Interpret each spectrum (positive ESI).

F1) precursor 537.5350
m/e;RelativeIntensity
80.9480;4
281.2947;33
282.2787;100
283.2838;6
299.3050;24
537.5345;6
[M+H]+ of C34H68N2O2; a weak lead is N-[2-(hexadecanoylamino)ethyl]hexadecanamide, CCCCCCCCCCCCCCCC(=O)NCCNC(=O)CCCCCCCCCCCCCCC or something close to it. Confidence 0.68. RT 5.8 min.
Chance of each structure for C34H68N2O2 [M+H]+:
- N-[2-(hexadecanoylamino)ethyl]hexadecanamide, CCCCCCCCCCCCCCCC(=O)NCCNC(=O)CCCCCCCCCCCCCCC 0.68
- not listed 0.32
Fragment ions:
- 281.2947: C18H37N2+
- 282.2787: C18H36NO+
- 299.3050: C18H39N2O+
- 537.5345: C34H69N2O2+ precursor

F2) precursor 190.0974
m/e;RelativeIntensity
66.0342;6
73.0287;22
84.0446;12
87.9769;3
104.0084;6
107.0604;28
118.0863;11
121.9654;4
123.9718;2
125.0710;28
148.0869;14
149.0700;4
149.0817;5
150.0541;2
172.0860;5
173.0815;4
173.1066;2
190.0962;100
Likely formula C10H11N3O ([M+H]+, ion C10H12N3O+). Confidence 0.71. RT 5.8 min.
Chance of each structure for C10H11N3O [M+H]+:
- Cc1cc(C)n2c(=O)cc(C)nc2n1 (in silico) 0.12
- not listed 0.88
Fragment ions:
- 66.0342: C4H4N+
- 84.0446: C4H6NO+
- 107.0604: C6H7N2+ (C4H5NO lost)
- 125.0710: C6H9N2O+ (C4H3N lost)
- 148.0869: C8H10N3+ (C2H2O lost)
- 172.0860: C10H10N3+ (H2O lost)
- 190.0962: C10H12N3O+ precursor

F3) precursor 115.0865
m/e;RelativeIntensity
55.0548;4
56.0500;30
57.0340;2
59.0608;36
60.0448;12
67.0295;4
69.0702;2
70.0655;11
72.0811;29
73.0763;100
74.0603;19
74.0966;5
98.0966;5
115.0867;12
Likely formula C5H10N2O ([M+H]+, ion C5H11N2O+). Confidence 0.89. RT 5.9 min.
Chance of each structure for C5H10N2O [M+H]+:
- N-(1-aminopropylidene)acetamide, CCC(N)=NC(C)=O 0.06
- N-ethanimidoyl-N-methylacetamide, CC(=N)N(C)C(C)=O 0.05
- not listed 0.89
Fragment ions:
- 55.0548: C4H7+ (CH4N2O lost)
- 56.0500: C3H6N+ (C2H5NO lost)
- 59.0608: C2H7N2+ (C3H4O lost)
- 60.0448: C2H6NO+ (C3H5N lost)
- 67.0295: C3H3N2+ (C2H8O lost)
- 70.0655: C4H8N+ (CH3NO lost)
- 72.0811: C4H10N+ (HNCO lost)
- 73.0763: C3H9N2+ (C2H2O lost)
- 74.0603: C3H8NO+ (C2H3N lost)
- 115.0867: C5H11N2O+ precursor

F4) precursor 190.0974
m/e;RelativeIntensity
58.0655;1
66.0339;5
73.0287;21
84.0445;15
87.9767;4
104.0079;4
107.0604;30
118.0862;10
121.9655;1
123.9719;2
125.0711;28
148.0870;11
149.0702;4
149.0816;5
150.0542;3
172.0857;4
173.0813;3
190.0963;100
Likely formula C10H11N3O ([M+H]+, ion C10H12N3O+). Confidence 0.71. RT 5.9 min.
Chance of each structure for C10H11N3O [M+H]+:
- Cc1cc(C)n2c(=O)cc(C)nc2n1 (in silico) 0.12
- not listed 0.88
Fragment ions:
- 66.0339: C4H4N+
- 84.0445: C4H6NO+
- 107.0604: C6H7N2+ (C4H5NO lost)
- 125.0711: C6H9N2O+ (C4H3N lost)
- 148.0870: C8H10N3+ (C2H2O lost)
- 149.0702: C8H9N2O+ (C2H3N lost)
- 190.0963: C10H12N3O+ precursor

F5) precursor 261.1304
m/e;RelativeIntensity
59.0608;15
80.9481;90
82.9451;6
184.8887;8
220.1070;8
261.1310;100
The ion is C10H22NaO6+. This ion alone may not settle the call. Much of the strong signal is not assigned to this ion. RT 5.9 min.

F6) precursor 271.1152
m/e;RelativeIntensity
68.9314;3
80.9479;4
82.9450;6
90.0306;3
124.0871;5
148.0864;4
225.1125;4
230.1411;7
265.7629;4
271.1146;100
Likely inorganic or metal-containing ion. A better scan would help confirm this. Confidence 0.78. RT 5.9 min.

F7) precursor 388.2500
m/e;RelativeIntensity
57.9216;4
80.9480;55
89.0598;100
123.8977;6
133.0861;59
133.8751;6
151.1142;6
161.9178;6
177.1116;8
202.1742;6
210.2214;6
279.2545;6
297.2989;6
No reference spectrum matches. No confident formula. Low-mass fragments fit 133.0861 C6H13O3+, 89.0598 C4H9O2+. Possible markers: 133.0861 (polyethylene glycol unit), 89.0598 (polyethylene glycol unit). RT 5.9 min.

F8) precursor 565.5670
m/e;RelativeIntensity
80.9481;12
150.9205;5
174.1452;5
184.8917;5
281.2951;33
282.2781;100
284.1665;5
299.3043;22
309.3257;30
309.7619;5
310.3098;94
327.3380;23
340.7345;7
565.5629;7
[M+H]+ of C36H72N2O2; probably N-[2-(hexadecanoylamino)ethyl]octadecanamide, CCCCCCCCCCCCCCCCCC(=O)NCCNC(=O)CCCCCCCCCCCCCCC or a near isomer. Class: Fatty Acyls. Confidence 0.73. RT 6.0 min.
Chance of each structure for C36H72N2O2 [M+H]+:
- N-[2-(hexadecanoylamino)ethyl]octadecanamide, CCCCCCCCCCCCCCCCCC(=O)NCCNC(=O)CCCCCCCCCCCCCCC 0.73
- not listed 0.27
Fragment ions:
- 281.2951: C18H37N2+
- 282.2781: C18H36NO+
- 299.3043: C18H39N2O+
- 309.3257: C20H41N2+
- 310.3098: C20H40NO+
- 327.3380: C20H43N2O+
- 565.5629: C36H73N2O2+ precursor

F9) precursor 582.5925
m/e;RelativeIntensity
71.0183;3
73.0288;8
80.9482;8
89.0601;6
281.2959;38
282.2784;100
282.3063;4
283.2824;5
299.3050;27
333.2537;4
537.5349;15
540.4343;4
Best ion formula, uncertain: C36H76N3O2+. Confidence 0.58. RT 6.0 min.
Chance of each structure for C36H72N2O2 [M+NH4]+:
- N-[2-(hexadecanoylamino)ethyl]octadecanamide, CCCCCCCCCCCCCCCCCC(=O)NCCNC(=O)CCCCCCCCCCCCCCC 0.16
- not listed 0.84
Fragment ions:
- 73.0288: C3H5O2+
- 281.2959: C18H37N2+
- 282.2784: C18H36NO+
- 299.3050: C18H39N2O+
- 537.5349: C34H69N2O2+ (C2H7N lost)

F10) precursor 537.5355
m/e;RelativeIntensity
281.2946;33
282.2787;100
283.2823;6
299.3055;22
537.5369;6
[M+H]+ of C34H68N2O2; a weak lead is N-[2-(hexadecanoylamino)ethyl]hexadecanamide, CCCCCCCCCCCCCCCC(=O)NCCNC(=O)CCCCCCCCCCCCCCC or something close to it. Confidence 0.68. RT 6.0 min.
Chance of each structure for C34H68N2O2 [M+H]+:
- N-[2-(hexadecanoylamino)ethyl]hexadecanamide, CCCCCCCCCCCCCCCC(=O)NCCNC(=O)CCCCCCCCCCCCCCC 0.68
- not listed 0.32
Fragment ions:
- 281.2946: C18H37N2+
- 282.2787: C18H36NO+
- 299.3055: C18H39N2O+
- 537.5369: C34H69N2O2+ precursor

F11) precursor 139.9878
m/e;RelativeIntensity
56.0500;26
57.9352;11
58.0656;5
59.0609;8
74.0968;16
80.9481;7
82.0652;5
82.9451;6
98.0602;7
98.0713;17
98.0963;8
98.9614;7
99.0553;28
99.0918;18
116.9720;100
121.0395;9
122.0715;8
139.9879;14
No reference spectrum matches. No confident formula. RT 6.0 min.

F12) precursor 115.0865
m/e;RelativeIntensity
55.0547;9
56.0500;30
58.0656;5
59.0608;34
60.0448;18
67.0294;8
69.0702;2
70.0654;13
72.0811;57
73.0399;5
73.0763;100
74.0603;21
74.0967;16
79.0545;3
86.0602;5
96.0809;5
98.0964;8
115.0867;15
Likely formula C5H10N2O ([M+H]+, ion C5H11N2O+). Confidence 0.87. RT 6.0 min.
Chance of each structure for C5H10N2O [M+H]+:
- N-(1-aminopropylidene)acetamide, CCC(N)=NC(C)=O 0.06
- N-ethanimidoyl-N-methylacetamide, CC(=N)N(C)C(C)=O 0.05
- not listed 0.89
Fragment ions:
- 55.0547: C4H7+ (CH4N2O lost)
- 56.0500: C3H6N+ (C2H5NO lost)
- 58.0656: C3H8N+ (C2H3NO lost)
- 59.0608: C2H7N2+ (C3H4O lost)
- 60.0448: C2H6NO+ (C3H5N lost)
- 67.0294: C3H3N2+ (C2H8O lost)
- 70.0654: C4H8N+ (CH3NO lost)
- 72.0811: C4H10N+ (HNCO lost)
- 73.0399: C2H5N2O+ (C3H6 lost)
- 73.0763: C3H9N2+ (C2H2O lost)
- 74.0603: C3H8NO+ (C2H3N lost)
- 86.0602: C4H8NO+ (CH3N lost)
- 115.0867: C5H11N2O+ precursor

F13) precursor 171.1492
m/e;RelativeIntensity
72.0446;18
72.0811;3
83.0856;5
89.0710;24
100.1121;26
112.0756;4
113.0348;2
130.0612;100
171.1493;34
Likely formula C9H18N2O ([M+H]+, ion C9H19N2O+). RT 6.0 min.

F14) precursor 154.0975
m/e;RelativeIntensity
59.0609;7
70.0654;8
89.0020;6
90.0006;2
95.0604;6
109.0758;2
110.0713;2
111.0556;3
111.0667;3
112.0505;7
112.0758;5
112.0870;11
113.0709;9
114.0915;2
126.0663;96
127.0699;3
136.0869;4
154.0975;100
Likely formula C7H11N3O ([M+H]+, ion C7H12N3O+). Confidence 0.83. RT 6.1 min.
Chance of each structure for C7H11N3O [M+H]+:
- N-Acetylhistamine, CC(=O)NCCc1c[nH]cn1 0.22
- not listed 0.78
Fragment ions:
- 59.0609: C2H7N2+ (C5H5NO lost)
- 70.0654: C4H8N+ (C3H4N2O lost)
- 95.0604: C5H7N2+ (C2H5NO lost)
- 112.0505: C4H6N3O+ (C3H6 lost)
- 112.0758: C6H10NO+ (CH2N2 lost)
- 112.0870: C5H10N3+ (C2H2O lost)
- 113.0709: C5H9N2O+ (C2H3N lost)
- 126.0663: C5H8N3O+ (C2H4 lost)
- 154.0975: C7H12N3O+ precursor

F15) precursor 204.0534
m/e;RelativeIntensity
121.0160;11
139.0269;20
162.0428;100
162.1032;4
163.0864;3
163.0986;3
Likely formula C8H11N3O ([M+K]+, ion C8H11KN3O+). This ion alone may not settle the call. Confidence 0.86. RT 6.1 min.
Fragment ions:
- 121.0160: C4H6KN2+ (C4H5NO lost)
- 139.0269: C4H8KN2O+ (C4H3N lost)
- 162.0428: C6H9KN3+ (C2H2O lost)

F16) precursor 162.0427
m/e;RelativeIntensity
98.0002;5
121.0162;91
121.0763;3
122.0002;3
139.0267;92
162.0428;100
The ion is C6H9KN3+. This ion alone may not settle the call. RT 6.1 min.

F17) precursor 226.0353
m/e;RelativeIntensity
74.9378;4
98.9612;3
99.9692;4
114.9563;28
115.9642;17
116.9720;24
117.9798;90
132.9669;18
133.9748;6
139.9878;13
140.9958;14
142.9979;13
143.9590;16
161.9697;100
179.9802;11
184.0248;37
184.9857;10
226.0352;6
Likely inorganic or metal-containing ion. Confidence 0.80. RT 6.2 min.

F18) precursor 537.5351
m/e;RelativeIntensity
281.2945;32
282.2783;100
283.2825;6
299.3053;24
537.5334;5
[M+H]+ of C34H68N2O2; a weak lead is N-[2-(hexadecanoylamino)ethyl]hexadecanamide, CCCCCCCCCCCCCCCC(=O)NCCNC(=O)CCCCCCCCCCCCCCC or something close to it. Confidence 0.68. RT 6.2 min.
Chance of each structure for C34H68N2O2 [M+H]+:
- N-[2-(hexadecanoylamino)ethyl]hexadecanamide, CCCCCCCCCCCCCCCC(=O)NCCNC(=O)CCCCCCCCCCCCCCC 0.68
- not listed 0.32
Fragment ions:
- 281.2945: C18H37N2+
- 282.2783: C18H36NO+
- 299.3053: C18H39N2O+
- 537.5334: C34H69N2O2+ precursor

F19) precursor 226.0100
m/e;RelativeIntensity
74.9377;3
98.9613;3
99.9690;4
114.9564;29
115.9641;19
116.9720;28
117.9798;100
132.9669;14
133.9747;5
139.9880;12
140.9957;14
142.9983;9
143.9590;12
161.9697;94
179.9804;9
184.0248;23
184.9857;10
Likely inorganic or metal-containing ion. Confidence 0.80. RT 6.2 min.

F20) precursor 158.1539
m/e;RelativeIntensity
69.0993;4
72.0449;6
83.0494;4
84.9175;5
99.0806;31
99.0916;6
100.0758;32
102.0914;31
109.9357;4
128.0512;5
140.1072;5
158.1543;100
Likely formula C9H19NO ([M+H]+, ion C9H20NO+). Confidence 0.88. RT 6.2 min.
Chance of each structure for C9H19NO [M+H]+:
- N-tert-butyl-N-methylbutanamide, CCCC(=O)N(C)C(C)(C)C 0.06
- N-butyl-N,2-dimethylpropanamide, CCCCN(C)C(=O)C(C)C 0.04
- N,N-dibutylformamide, CCCCN(C=O)CCCC 0.04
- not listed 0.86
Fragment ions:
- 72.0449: C3H6NO+ (C6H14 lost)
- 83.0494: C5H7O+ (C4H13N lost)
- 99.0806: C6H11O+ (C3H9N lost)
- 100.0758: C5H10NO+ (C4H10 lost)
- 102.0914: C5H12NO+ (C4H8 lost)
- 158.1543: C9H20NO+ precursor

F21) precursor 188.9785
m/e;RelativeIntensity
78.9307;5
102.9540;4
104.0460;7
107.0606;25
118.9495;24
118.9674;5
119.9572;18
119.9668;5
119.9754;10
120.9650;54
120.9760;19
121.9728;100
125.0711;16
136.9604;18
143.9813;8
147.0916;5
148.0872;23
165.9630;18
Likely inorganic or metal-containing ion. Confidence 0.80. RT 6.2 min.

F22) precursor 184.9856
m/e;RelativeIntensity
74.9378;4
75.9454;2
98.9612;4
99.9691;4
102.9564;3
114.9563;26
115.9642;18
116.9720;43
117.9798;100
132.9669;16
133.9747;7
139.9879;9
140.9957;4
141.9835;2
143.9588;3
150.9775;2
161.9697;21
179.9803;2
Likely inorganic or metal-containing ion. Confidence 0.80. RT 6.2 min.

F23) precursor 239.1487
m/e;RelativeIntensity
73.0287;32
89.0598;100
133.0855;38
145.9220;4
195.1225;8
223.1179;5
[M+H]+ of C10H22O6, probably pentaethylene glycol, OCCOCCOCCOCCOCCO. Class: Organooxygen compounds. Confidence 0.88. RT 6.2 min.
Chance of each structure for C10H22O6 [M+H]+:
- pentaethylene glycol, OCCOCCOCCOCCOCCO 0.88
- not listed 0.12
Fragment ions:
- 73.0287: C3H5O2+
- 89.0598: C4H9O2+
- 133.0855: C6H13O3+
- 195.1225: C8H19O5+ (C2H4O lost)
- 223.1179: C9H19O6+ (CH4 lost)

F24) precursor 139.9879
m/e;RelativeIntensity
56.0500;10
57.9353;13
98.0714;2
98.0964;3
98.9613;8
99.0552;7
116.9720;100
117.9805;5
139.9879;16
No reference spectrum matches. No confident formula. RT 6.2 min.

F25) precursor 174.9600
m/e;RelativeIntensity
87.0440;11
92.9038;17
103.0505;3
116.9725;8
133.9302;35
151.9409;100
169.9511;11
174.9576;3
Likely inorganic or metal-containing ion. Confidence 0.80. RT 6.2 min.

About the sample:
Mass spectrometer: Q Exactive
Sample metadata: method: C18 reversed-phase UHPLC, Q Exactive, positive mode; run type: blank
Project: EMP 500 Metabolomics
Keywords: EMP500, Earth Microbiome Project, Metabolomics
